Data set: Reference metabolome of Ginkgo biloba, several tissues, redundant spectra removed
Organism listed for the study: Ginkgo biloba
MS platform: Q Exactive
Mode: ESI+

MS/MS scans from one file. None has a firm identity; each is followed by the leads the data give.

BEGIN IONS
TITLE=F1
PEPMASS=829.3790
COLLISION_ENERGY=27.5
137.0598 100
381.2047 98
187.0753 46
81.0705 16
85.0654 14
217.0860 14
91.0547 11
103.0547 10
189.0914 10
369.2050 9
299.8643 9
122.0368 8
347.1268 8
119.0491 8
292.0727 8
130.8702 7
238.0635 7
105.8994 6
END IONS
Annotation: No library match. No formula scored well. By mass alone: 103.0547 C8H7+, 91.0547 C7H7+, 85.0654 C5H9O+, 81.0705 C6H9+.

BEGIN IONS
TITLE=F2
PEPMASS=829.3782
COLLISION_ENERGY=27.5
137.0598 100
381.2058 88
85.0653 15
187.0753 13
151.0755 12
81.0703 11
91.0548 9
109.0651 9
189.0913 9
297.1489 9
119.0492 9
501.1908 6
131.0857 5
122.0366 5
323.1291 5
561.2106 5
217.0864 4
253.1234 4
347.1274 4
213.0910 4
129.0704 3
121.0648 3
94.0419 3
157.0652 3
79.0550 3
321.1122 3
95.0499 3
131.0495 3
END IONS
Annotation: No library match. No formula scored well. By mass alone: 131.0857 C10H11+, 109.0651 C7H9O+, 91.0548 C7H7+, 85.0653 C5H9O+, 81.0703 C6H9+.

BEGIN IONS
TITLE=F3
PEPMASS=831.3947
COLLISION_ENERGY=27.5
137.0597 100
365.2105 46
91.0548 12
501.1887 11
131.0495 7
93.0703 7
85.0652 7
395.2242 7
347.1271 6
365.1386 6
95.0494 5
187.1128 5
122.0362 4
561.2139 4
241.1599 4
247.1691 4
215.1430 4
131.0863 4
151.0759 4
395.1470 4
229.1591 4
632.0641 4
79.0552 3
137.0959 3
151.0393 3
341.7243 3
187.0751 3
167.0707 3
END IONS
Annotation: Ion formula probably C47H59O13+. (p = 0.51).
Annotated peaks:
- 85.0652 C5H9O+
- 91.0548 C7H7+
- 93.0703 C7H9+
- 95.0494 C6H7O+
- 131.0495 C9H7O+
- 137.0597 C8H9O2+
- 187.1128 C13H15O+
- 215.1430 C15H19O+
- 241.1599 C17H21O+
- 247.1691 C16H23O2+
- 347.1271 C22H19O4+
- 365.1386 C22H21O5+
- 365.2105 C24H29O3+
- 561.2139 C32H33O9+

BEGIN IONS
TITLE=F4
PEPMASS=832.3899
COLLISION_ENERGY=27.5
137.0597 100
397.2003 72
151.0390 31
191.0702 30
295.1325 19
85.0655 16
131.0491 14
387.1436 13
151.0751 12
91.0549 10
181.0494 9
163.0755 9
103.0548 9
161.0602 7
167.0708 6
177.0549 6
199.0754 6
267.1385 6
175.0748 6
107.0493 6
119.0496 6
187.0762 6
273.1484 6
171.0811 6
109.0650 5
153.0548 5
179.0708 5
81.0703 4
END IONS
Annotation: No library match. No formula scored well. By mass alone: 167.0708 C9H11O3+, 107.0493 C7H7O+, 103.0548 C8H7+.

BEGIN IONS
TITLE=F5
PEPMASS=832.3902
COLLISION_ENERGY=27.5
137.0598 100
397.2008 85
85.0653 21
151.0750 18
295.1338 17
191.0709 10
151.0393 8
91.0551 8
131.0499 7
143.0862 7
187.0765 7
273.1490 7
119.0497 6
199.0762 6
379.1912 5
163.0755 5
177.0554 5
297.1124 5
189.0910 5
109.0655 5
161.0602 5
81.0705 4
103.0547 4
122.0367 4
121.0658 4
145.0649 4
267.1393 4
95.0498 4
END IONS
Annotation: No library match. No formula scored well. By mass alone: 143.0862 C11H11+, 85.0653 C5H9O+.

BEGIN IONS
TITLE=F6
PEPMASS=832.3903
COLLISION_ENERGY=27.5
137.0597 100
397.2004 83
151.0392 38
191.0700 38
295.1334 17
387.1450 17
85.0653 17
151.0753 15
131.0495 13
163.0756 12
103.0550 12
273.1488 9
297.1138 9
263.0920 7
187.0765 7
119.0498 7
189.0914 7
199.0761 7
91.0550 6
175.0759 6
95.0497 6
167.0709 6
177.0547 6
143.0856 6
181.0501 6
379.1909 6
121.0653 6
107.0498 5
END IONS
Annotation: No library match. No formula scored well. By mass alone: 167.0709 C9H11O3+, 143.0856 C11H11+, 121.0653 C8H9O+, 107.0498 C7H7O+, 95.0497 C6H7O+, 85.0653 C5H9O+.

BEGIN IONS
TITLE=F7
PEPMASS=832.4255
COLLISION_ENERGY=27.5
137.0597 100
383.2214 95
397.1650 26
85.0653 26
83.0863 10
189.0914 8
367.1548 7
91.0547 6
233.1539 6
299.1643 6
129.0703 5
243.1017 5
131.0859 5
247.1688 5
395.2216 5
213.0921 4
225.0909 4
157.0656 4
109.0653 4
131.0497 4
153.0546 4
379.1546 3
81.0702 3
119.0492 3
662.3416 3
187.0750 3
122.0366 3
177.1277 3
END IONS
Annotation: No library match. No formula scored well. By mass alone: 129.0703 C10H9+, 91.0547 C7H7+, 85.0653 C5H9O+.

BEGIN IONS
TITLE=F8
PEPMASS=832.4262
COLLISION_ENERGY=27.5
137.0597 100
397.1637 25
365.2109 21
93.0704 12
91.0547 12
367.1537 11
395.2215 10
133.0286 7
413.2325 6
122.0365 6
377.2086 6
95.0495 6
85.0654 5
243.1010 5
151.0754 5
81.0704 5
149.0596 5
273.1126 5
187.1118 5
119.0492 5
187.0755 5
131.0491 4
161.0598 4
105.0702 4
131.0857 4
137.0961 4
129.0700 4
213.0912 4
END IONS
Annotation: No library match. No formula scored well. By mass alone: 95.0495 C6H7O+, 93.0704 C7H9+, 91.0547 C7H7+, 85.0654 C5H9O+, 81.0704 C6H9+.

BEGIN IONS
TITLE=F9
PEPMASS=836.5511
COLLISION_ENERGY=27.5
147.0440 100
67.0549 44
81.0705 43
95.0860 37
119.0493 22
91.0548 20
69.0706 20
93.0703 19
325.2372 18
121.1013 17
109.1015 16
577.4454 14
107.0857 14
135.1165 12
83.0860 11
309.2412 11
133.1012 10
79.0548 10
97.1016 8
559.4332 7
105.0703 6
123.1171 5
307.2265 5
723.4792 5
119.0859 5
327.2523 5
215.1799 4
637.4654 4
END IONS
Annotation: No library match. No formula scored well. By mass alone: 135.1165 C10H15+, 133.1012 C10H13+, 123.1171 C9H15+, 121.1013 C9H13+, 109.1015 C8H13+, 107.0857 C8H11+, 105.0703 C8H9+, 97.1016 C7H13+, 95.0860 C7H11+, 93.0703 C7H9+, 91.0548 C7H7+, 83.0860 C6H11+, 81.0705 C6H9+, 79.0548 C6H7+. Often a marker: 91.0548 (benzyl or tropylium); isomers are possible.

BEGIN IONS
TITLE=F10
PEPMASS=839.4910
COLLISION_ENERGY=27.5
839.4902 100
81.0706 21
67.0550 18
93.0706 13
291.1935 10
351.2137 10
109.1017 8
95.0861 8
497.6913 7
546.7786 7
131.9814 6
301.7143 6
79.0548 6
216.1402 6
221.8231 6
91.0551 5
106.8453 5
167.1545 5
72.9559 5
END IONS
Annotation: Ion formula probably C46H72NaO12+. (p = 0.80).
Annotated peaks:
- 67.0550 C5H7+
- 79.0548 C6H7+
- 81.0706 C6H9+
- 91.0551 C7H7+
- 93.0706 C7H9+
- 95.0861 C7H11+
- 109.1017 C8H13+
- 291.1935 C16H28NaO3+
- 351.2137 C18H32NaO5+
- 839.4902 C46H72NaO12+ (precursor)
Structure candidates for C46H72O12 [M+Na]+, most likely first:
- CCCCCCCCC=CCCCCCCCC(=O)OC1(C)C(O)CC(OC(C)=O)C2(C)C(OC(=O)CCC)CCC(C)=CC3OC(=O)C4(C)OC34C(OC(C)=O)C12 (in silico) (0.06)
- CC=C(C)C(=O)OC1C(C)OC(OC2C(O)C3(CO)C(O)CC4(C)C(=CCC5C6(C)CCC(O)C(C)(CO)C6CCC54C)C3CC2(C)C)C(O)C1OC(=O)C(C)=CC (0.05)
- not listed (0.89)

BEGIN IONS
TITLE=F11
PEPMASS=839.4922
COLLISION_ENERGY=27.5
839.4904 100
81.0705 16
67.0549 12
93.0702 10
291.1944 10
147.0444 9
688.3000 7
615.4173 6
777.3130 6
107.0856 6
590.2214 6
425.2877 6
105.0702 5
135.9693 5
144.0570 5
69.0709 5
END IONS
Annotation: Ion formula probably C46H72NaO12+. (p = 0.70).
Annotated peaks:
- 67.0549 C5H7+
- 69.0709 C5H9+
- 81.0705 C6H9+
- 93.0702 C7H9+
- 105.0702 C8H9+
- 107.0856 C8H11+
- 144.0570 C10H8O+•
- 147.0444 C9H7O2+
- 291.1944 C16H28NaO3+
- 425.2877 C22H42NaO6+
- 839.4904 C46H72NaO12+ (precursor)

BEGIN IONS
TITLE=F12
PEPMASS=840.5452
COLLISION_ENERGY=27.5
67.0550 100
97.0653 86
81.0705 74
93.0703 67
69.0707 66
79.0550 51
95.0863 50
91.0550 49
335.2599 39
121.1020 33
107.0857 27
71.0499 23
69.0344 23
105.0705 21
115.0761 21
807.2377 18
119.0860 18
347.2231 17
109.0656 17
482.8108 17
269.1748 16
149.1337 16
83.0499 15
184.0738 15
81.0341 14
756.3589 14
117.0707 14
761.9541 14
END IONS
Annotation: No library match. No formula scored well. By mass alone: 119.0860 C9H11+, 107.0857 C8H11+, 105.0705 C8H9+, 97.0653 C6H9O+, 93.0703 C7H9+, 81.0705 C6H9+, 81.0341 C5H5O+.

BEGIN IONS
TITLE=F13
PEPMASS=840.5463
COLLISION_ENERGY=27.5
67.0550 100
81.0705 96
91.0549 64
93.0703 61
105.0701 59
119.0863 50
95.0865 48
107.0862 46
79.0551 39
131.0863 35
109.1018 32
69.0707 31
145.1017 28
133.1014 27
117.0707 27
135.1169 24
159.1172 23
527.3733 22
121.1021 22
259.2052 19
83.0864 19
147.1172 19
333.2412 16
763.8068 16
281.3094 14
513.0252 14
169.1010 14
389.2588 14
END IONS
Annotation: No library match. No formula scored well. By mass alone: 169.1010 C13H13+, 159.1172 C12H15+, 147.1172 C11H15+, 145.1017 C11H13+, 135.1169 C10H15+, 133.1014 C10H13+, 109.1018 C8H13+, 107.0862 C8H11+, 105.0701 C8H9+, 93.0703 C7H9+, 91.0549 C7H7+, 81.0705 C6H9+. Often a marker: 91.0549 (benzyl or tropylium); isomers are possible.

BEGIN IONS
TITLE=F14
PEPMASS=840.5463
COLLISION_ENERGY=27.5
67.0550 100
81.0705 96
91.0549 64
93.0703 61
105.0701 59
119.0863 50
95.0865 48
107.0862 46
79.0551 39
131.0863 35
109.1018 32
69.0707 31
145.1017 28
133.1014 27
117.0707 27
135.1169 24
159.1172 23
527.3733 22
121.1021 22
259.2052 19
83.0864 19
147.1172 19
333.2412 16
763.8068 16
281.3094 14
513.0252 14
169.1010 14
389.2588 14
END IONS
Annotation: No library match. No formula scored well. By mass alone: 169.1010 C13H13+, 159.1172 C12H15+, 147.1172 C11H15+, 145.1017 C11H13+, 135.1169 C10H15+, 133.1014 C10H13+, 109.1018 C8H13+, 107.0862 C8H11+, 105.0701 C8H9+, 93.0703 C7H9+, 91.0549 C7H7+, 81.0705 C6H9+. Often a marker: 91.0549 (benzyl or tropylium); isomers are possible.

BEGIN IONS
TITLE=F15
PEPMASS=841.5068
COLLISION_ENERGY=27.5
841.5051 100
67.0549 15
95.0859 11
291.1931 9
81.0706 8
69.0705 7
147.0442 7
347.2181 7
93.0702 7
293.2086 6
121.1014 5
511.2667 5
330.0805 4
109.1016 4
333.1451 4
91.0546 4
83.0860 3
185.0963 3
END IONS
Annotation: Ion formula probably C46H74NaO12+. (p = 0.51).
Annotated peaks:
- 67.0549 C5H7+
- 69.0705 C5H9+
- 81.0706 C6H9+
- 83.0860 C6H11+
- 91.0546 C7H7+
- 93.0702 C7H9+
- 95.0859 C7H11+
- 109.1016 C8H13+
- 121.1014 C9H13+
- 147.0442 C9H7O2+
- 185.0963 C13H13O+
- 291.1931 C16H28NaO3+
- 293.2086 C16H30NaO3+
- 511.2667 C28H40NaO7+
- 841.5051 C46H74NaO12+ (precursor)

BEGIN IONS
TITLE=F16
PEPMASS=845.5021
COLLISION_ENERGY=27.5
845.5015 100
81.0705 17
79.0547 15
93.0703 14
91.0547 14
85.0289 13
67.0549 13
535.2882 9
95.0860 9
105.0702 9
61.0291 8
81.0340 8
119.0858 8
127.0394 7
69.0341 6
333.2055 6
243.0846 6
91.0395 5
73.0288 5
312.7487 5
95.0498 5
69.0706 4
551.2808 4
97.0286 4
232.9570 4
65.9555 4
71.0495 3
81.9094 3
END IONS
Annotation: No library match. No formula scored well. By mass alone: 127.0394 C6H7O3+, 119.0858 C9H11+, 105.0702 C8H9+, 97.0286 C5H5O2+, 95.0860 C7H11+, 93.0703 C7H9+, 91.0547 C7H7+, 91.0395 C3H7O3+, 85.0289 C4H5O2+, 81.0705 C6H9+, 81.0340 C5H5O+, 79.0547 C6H7+, 73.0288 C3H5O2+, 71.0495 C4H7O+. Often a marker: 91.0547 (benzyl or tropylium); isomers are possible.

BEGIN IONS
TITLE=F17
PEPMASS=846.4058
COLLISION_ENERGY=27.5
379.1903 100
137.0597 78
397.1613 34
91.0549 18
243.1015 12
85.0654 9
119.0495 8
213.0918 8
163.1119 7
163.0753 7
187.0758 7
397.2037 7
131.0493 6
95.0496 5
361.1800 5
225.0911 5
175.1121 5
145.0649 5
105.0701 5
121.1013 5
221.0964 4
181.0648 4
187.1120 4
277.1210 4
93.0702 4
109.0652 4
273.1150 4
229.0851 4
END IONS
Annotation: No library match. No formula scored well. By mass alone: 163.1119 C11H15O+, 95.0496 C6H7O+, 91.0549 C7H7+, 85.0654 C5H9O+. Often a marker: 91.0549 (benzyl or tropylium); isomers are possible.

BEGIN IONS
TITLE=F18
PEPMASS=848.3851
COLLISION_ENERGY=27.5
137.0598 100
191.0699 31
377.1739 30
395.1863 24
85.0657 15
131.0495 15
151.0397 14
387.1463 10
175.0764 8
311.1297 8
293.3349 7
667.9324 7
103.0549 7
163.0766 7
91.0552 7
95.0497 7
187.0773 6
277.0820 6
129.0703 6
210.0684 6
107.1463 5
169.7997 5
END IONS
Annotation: Likely formula C46H54O14 ([M+NH4]+, ion C46H58NO14+). (p = 0.90).
Annotated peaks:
- 85.0657 C5H9O+
- 91.0552 C7H7+
- 95.0497 C6H7O+
- 103.0549 C8H7+
- 129.0703 C10H9+
- 131.0495 C9H7O+
- 137.0598 C8H9O2+
- 151.0397 C8H7O3+
- 175.0764 C11H11O2+
- 191.0699 C11H11O3+
- 377.1739 C24H25O4+
- 395.1863 C24H27O5+

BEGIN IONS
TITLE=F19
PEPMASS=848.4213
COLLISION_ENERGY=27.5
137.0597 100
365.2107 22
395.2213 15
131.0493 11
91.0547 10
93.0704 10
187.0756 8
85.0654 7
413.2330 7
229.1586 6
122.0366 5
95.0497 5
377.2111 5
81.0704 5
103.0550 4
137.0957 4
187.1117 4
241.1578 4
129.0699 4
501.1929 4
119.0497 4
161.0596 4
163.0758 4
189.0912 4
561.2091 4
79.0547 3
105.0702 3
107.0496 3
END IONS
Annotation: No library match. No formula scored well. By mass alone: 93.0704 C7H9+, 91.0547 C7H7+, 85.0654 C5H9O+.
